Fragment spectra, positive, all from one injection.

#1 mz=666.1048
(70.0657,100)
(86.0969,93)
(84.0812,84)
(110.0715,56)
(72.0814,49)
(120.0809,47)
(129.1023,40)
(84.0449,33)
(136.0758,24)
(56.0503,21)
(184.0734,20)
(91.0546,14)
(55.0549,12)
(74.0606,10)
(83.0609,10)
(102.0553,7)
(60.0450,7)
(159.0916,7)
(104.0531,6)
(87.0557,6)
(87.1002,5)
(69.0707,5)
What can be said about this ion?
Small ions: 159.0916 C10H11N2+, 120.0809 C8H10N+, 110.0715 C5H8N3+, 102.0553 C4H8NO2+, 91.0546 C7H7+, 87.0557 C3H7N2O+, 86.0969 C5H12N+, 84.0812 C5H10N+, 84.0449 C4H6NO+, 83.0609 C4H7N2+, 74.0606 C3H8NO+, 72.0814 C4H10N+, 70.0657 C4H8N+, 60.0450 C2H6NO+, 56.0503 C3H6N+, 55.0549 C4H7+. Commonly read as 120.0809 (phenylalanine immonium), 110.0715 (histidine immonium), 84.0812 (lysine or pipecolate immonium), though other structures fit. It comes off at 154 s.

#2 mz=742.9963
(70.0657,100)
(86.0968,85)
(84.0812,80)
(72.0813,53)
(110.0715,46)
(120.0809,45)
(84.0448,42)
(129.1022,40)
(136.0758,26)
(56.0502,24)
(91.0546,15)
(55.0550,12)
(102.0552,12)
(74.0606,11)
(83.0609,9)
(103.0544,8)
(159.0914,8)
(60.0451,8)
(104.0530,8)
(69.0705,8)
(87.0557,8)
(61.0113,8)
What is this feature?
Small ions: 159.0914 C10H11N2+, 120.0809 C8H10N+, 110.0715 C5H8N3+, 103.0544 C8H7+, 102.0552 C4H8NO2+, 91.0546 C7H7+, 87.0557 C3H7N2O+, 86.0968 C5H12N+, 84.0812 C5H10N+, 84.0448 C4H6NO+, 83.0609 C4H7N2+, 74.0606 C3H8NO+, 72.0813 C4H10N+, 70.0657 C4H8N+, 69.0705 C5H9+, 60.0451 C2H6NO+, 56.0502 C3H6N+, 55.0550 C4H7+. Commonly read as 120.0809 (phenylalanine immonium), 110.0715 (histidine immonium), 86.0968 (leucine or isoleucine immonium), though other structures fit. It comes off at 151 s.

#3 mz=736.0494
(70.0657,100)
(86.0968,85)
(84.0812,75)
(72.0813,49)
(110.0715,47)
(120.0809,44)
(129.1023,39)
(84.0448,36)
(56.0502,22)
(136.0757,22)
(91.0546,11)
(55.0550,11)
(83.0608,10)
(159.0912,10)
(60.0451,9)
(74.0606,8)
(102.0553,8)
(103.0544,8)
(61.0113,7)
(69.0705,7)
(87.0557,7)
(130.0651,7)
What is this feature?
Small ions: 130.0651 C9H8N+, 120.0809 C8H10N+, 110.0715 C5H8N3+, 103.0544 C8H7+, 102.0553 C4H8NO2+, 91.0546 C7H7+, 87.0557 C3H7N2O+, 86.0968 C5H12N+, 84.0812 C5H10N+, 84.0448 C4H6NO+, 83.0608 C4H7N2+, 74.0606 C3H8NO+, 72.0813 C4H10N+, 70.0657 C4H8N+, 69.0705 C5H9+, 60.0451 C2H6NO+, 56.0502 C3H6N+, 55.0550 C4H7+. Commonly read as 120.0809 (phenylalanine immonium), 110.0715 (histidine immonium), 84.0812 (lysine or pipecolate immonium), though other structures fit. It comes off at 152 s.

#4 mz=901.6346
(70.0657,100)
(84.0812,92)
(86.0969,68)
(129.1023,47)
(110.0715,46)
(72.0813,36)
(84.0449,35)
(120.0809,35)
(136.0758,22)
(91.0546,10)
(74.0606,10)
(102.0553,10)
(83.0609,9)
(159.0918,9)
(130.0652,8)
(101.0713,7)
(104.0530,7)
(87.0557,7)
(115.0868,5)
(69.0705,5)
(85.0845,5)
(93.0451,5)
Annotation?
Small ions: 159.0918 C10H11N2+, 130.0652 C9H8N+, 120.0809 C8H10N+, 115.0868 C5H11N2O+, 110.0715 C5H8N3+, 102.0553 C4H8NO2+, 101.0713 C4H9N2O+, 91.0546 C7H7+, 87.0557 C3H7N2O+, 86.0969 C5H12N+, 84.0812 C5H10N+, 84.0449 C4H6NO+, 83.0609 C4H7N2+, 74.0606 C3H8NO+, 72.0813 C4H10N+, 70.0657 C4H8N+. Commonly read as 120.0809 (phenylalanine immonium), 110.0715 (histidine immonium), 86.0969 (leucine or isoleucine immonium), though other structures fit. It comes off at 147 s.

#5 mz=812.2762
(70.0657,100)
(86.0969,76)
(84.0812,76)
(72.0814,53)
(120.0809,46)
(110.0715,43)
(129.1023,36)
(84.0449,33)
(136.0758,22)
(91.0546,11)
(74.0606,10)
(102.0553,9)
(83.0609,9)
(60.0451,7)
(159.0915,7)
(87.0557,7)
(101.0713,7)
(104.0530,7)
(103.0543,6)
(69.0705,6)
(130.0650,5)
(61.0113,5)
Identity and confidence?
Small ions: 159.0915 C10H11N2+, 130.0650 C9H8N+, 120.0809 C8H10N+, 110.0715 C5H8N3+, 103.0543 C8H7+, 102.0553 C4H8NO2+, 101.0713 C4H9N2O+, 91.0546 C7H7+, 87.0557 C3H7N2O+, 86.0969 C5H12N+, 84.0812 C5H10N+, 84.0449 C4H6NO+, 83.0609 C4H7N2+, 74.0606 C3H8NO+, 72.0814 C4H10N+, 70.0657 C4H8N+, 69.0705 C5H9+, 60.0451 C2H6NO+. Commonly read as 120.0809 (phenylalanine immonium), 110.0715 (histidine immonium), 86.0969 (leucine or isoleucine immonium), though other structures fit. It comes off at 148 s.

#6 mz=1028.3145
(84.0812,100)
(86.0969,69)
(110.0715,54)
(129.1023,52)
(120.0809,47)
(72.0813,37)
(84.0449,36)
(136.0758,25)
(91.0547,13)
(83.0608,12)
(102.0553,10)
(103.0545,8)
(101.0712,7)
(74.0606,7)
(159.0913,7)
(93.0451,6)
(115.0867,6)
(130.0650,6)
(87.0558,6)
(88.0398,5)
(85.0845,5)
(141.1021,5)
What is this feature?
Small ions: 159.0913 C10H11N2+, 130.0650 C9H8N+, 120.0809 C8H10N+, 115.0867 C5H11N2O+, 110.0715 C5H8N3+, 103.0545 C8H7+, 102.0553 C4H8NO2+, 101.0712 C4H9N2O+, 93.0451 C5H5N2+, 91.0547 C7H7+, 88.0398 C3H6NO2+, 87.0558 C3H7N2O+, 86.0969 C5H12N+, 84.0812 C5H10N+, 84.0449 C4H6NO+, 83.0608 C4H7N2+, 74.0606 C3H8NO+, 72.0813 C4H10N+. Commonly read as 120.0809 (phenylalanine immonium), 110.0715 (histidine immonium), 86.0969 (leucine or isoleucine immonium), though other structures fit. It comes off at 147 s.

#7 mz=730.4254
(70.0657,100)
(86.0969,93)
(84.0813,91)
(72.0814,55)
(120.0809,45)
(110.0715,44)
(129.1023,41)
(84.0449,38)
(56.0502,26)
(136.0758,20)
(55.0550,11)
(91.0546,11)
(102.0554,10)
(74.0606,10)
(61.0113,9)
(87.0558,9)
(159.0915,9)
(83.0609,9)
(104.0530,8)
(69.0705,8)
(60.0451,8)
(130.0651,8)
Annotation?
Small ions: 159.0915 C10H11N2+, 130.0651 C9H8N+, 120.0809 C8H10N+, 110.0715 C5H8N3+, 102.0554 C4H8NO2+, 91.0546 C7H7+, 87.0558 C3H7N2O+, 86.0969 C5H12N+, 84.0813 C5H10N+, 84.0449 C4H6NO+, 83.0609 C4H7N2+, 74.0606 C3H8NO+, 72.0814 C4H10N+, 70.0657 C4H8N+, 69.0705 C5H9+, 60.0451 C2H6NO+, 56.0502 C3H6N+, 55.0550 C4H7+. Commonly read as 120.0809 (phenylalanine immonium), 110.0715 (histidine immonium), 86.0969 (leucine or isoleucine immonium), though other structures fit. Formula candidates: C39H60N3O10+ 0.13. It comes off at 152 s.

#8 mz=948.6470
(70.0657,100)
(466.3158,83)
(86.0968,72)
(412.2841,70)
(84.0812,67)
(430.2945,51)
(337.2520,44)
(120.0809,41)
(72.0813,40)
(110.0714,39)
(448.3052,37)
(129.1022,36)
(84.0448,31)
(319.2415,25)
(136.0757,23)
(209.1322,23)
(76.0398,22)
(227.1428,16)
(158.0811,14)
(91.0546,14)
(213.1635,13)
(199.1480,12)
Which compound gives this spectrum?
[2M+NH4]+ of C26H43NO6; best candidate, uncertain: glycocholic acid, CC(CCC(=O)NCC(=O)O)C1CCC2C3C(O)CC4CC(O)CCC4(C)C3CC(O)C12C. Class: Steroids and steroid derivatives. Another ion of the same compound would help confirm this. It comes off at 155 s.
Annotated peaks: 466.3158: C26H44NO6+ | 448.3052: C26H42NO5+ | 430.2945: C26H40NO4+ | 412.2841: C26H38NO3+ | 319.2415: C24H31+ | 227.1428: C16H19O+ | 213.1635: C16H21+ | 209.1322: C16H17+ | 199.1480: C15H19+ | 158.0811: C7H12NO3+ | 136.0757: C8H10NO+ | 129.1022: C6H13N2O+ | 120.0809: C8H10N+ | 110.0714: C5H8N3+ | 91.0546: C7H7+ | 86.0968: C5H12N+ | 84.0812: C5H10N+ | 84.0448: C4H6NO+ | 76.0398: C2H6NO2+ | 72.0813: C4H10N+ | 70.0657: C4H8N+

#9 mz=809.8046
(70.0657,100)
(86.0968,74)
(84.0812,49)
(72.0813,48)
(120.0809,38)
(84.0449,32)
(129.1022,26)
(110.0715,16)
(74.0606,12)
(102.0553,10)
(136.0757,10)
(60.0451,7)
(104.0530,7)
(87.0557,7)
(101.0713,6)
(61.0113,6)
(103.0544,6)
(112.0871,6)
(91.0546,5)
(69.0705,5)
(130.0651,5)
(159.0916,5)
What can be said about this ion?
Small ions: 159.0916 C10H11N2+, 130.0651 C9H8N+, 120.0809 C8H10N+, 112.0871 C5H10N3+, 110.0715 C5H8N3+, 103.0544 C8H7+, 102.0553 C4H8NO2+, 101.0713 C4H9N2O+, 91.0546 C7H7+, 87.0557 C3H7N2O+, 86.0968 C5H12N+, 84.0812 C5H10N+, 84.0449 C4H6NO+, 74.0606 C3H8NO+, 72.0813 C4H10N+, 70.0657 C4H8N+, 69.0705 C5H9+, 60.0451 C2H6NO+. Commonly read as 120.0809 (phenylalanine immonium), 110.0715 (histidine immonium), 86.0968 (leucine or isoleucine immonium), though other structures fit. It comes off at 148 s.

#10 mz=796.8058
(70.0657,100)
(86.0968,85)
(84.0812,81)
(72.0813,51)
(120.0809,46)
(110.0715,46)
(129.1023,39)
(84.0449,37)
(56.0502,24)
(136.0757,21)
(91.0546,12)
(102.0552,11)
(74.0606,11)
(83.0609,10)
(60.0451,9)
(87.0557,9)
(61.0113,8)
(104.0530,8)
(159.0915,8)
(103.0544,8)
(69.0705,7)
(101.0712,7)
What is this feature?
Small ions: 159.0915 C10H11N2+, 120.0809 C8H10N+, 110.0715 C5H8N3+, 103.0544 C8H7+, 102.0552 C4H8NO2+, 101.0712 C4H9N2O+, 91.0546 C7H7+, 87.0557 C3H7N2O+, 86.0968 C5H12N+, 84.0812 C5H10N+, 84.0449 C4H6NO+, 83.0609 C4H7N2+, 74.0606 C3H8NO+, 72.0813 C4H10N+, 70.0657 C4H8N+, 69.0705 C5H9+, 60.0451 C2H6NO+, 56.0502 C3H6N+. Commonly read as 120.0809 (phenylalanine immonium), 110.0715 (histidine immonium), 86.0968 (leucine or isoleucine immonium), though other structures fit. It comes off at 152 s.

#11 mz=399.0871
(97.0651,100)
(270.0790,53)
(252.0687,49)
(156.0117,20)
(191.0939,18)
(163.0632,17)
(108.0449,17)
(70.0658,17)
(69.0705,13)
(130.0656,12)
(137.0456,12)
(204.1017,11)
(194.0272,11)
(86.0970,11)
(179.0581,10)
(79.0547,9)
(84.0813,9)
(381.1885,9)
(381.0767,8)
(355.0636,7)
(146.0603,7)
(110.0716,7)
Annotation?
[M+Na]+ of C20H16N4O2S; best candidate, uncertain: Indiplon, CC(=O)N(C)c1cccc(-c2ccnc3c(C(=O)c4cccs4)cnn23)c1. It comes off at 151 s.
Annotated peaks: 355.0636: C18H12N4NaOS+ loss of C2H4O | 270.0790: C18H10N2O+• | 194.0272: C9H8NO2S+ | 191.0939: C9H11N4O+ | 179.0581: C10H8N2Na+ | 163.0632: C9H9NO2+• | 156.0117: C6H6NO2S+ | 146.0603: C9H8NO+ | 137.0456: C5H5N4O+ | 130.0656: C9H8N+ | 110.0716: C5H8N3+ | 108.0449: C6H6NO+ | 97.0651: C6H9O+ | 79.0547: C6H7+ | 70.0658: C4H8N+ | 69.0705: C5H9+
Structure candidates for C20H16N4O2S [M+Na]+, most likely first: Indiplon, CC(=O)N(C)c1cccc(-c2ccnc3c(C(=O)c4cccs4)cnn23)c1 0.58 | other 0.42

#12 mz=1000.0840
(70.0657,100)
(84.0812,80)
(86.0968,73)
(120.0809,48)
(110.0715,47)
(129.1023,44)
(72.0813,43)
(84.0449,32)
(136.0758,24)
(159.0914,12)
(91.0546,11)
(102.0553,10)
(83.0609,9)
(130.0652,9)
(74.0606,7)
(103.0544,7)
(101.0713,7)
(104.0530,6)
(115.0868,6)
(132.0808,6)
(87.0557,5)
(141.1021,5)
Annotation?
Small ions: 159.0914 C10H11N2+, 132.0808 C9H10N+, 130.0652 C9H8N+, 120.0809 C8H10N+, 115.0868 C5H11N2O+, 110.0715 C5H8N3+, 103.0544 C8H7+, 102.0553 C4H8NO2+, 101.0713 C4H9N2O+, 91.0546 C7H7+, 87.0557 C3H7N2O+, 86.0968 C5H12N+, 84.0812 C5H10N+, 84.0449 C4H6NO+, 83.0609 C4H7N2+, 74.0606 C3H8NO+, 72.0813 C4H10N+, 70.0657 C4H8N+. Commonly read as 120.0809 (phenylalanine immonium), 110.0715 (histidine immonium), 86.0968 (leucine or isoleucine immonium), though other structures fit. It comes off at 150 s.

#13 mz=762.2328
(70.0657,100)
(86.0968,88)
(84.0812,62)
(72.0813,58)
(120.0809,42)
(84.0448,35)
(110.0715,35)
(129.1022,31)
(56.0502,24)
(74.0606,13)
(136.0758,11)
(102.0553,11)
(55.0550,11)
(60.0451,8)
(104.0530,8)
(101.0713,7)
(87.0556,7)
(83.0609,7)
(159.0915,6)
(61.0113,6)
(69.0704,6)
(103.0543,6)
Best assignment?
Small ions: 159.0915 C10H11N2+, 120.0809 C8H10N+, 110.0715 C5H8N3+, 103.0543 C8H7+, 102.0553 C4H8NO2+, 101.0713 C4H9N2O+, 87.0556 C3H7N2O+, 86.0968 C5H12N+, 84.0812 C5H10N+, 84.0448 C4H6NO+, 83.0609 C4H7N2+, 74.0606 C3H8NO+, 72.0813 C4H10N+, 70.0657 C4H8N+, 69.0704 C5H9+, 60.0451 C2H6NO+, 56.0502 C3H6N+, 55.0550 C4H7+. Commonly read as 120.0809 (phenylalanine immonium), 110.0715 (histidine immonium), 86.0968 (leucine or isoleucine immonium), though other structures fit. It comes off at 148 s.

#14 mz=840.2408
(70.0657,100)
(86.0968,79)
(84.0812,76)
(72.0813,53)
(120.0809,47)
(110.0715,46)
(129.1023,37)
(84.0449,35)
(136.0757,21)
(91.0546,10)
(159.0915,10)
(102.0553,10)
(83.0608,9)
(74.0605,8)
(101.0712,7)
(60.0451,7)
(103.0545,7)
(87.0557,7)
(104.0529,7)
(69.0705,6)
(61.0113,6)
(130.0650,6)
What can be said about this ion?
Small ions: 159.0915 C10H11N2+, 130.0650 C9H8N+, 120.0809 C8H10N+, 110.0715 C5H8N3+, 103.0545 C8H7+, 102.0553 C4H8NO2+, 101.0712 C4H9N2O+, 91.0546 C7H7+, 87.0557 C3H7N2O+, 86.0968 C5H12N+, 84.0812 C5H10N+, 84.0449 C4H6NO+, 83.0608 C4H7N2+, 74.0605 C3H8NO+, 72.0813 C4H10N+, 70.0657 C4H8N+, 69.0705 C5H9+, 60.0451 C2H6NO+. Commonly read as 120.0809 (phenylalanine immonium), 110.0715 (histidine immonium), 86.0968 (leucine or isoleucine immonium), though other structures fit. It comes off at 150 s.

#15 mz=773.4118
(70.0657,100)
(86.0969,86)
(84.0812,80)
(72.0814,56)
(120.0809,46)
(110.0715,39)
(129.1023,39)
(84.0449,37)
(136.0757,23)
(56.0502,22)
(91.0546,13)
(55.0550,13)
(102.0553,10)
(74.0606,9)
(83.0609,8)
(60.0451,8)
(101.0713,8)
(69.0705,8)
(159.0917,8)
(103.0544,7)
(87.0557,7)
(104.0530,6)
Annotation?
Small ions: 159.0917 C10H11N2+, 120.0809 C8H10N+, 110.0715 C5H8N3+, 103.0544 C8H7+, 102.0553 C4H8NO2+, 101.0713 C4H9N2O+, 91.0546 C7H7+, 87.0557 C3H7N2O+, 86.0969 C5H12N+, 84.0812 C5H10N+, 84.0449 C4H6NO+, 83.0609 C4H7N2+, 74.0606 C3H8NO+, 72.0814 C4H10N+, 70.0657 C4H8N+, 69.0705 C5H9+, 60.0451 C2H6NO+, 56.0502 C3H6N+, 55.0550 C4H7+. Commonly read as 120.0809 (phenylalanine immonium), 110.0715 (histidine immonium), 86.0969 (leucine or isoleucine immonium), though other structures fit. It comes off at 148 s.

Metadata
Sample origin: Golden Syrian hamster
MS platform: Q Exactive Plus
Study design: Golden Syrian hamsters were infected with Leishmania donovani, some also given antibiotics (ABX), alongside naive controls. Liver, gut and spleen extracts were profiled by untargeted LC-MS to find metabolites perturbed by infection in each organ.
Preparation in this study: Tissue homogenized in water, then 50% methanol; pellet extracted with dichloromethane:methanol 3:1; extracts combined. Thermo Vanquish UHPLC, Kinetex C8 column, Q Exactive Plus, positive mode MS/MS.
Health: infected with Leishmania donovani
Material: liver
Treatment: no antibiotics
Method: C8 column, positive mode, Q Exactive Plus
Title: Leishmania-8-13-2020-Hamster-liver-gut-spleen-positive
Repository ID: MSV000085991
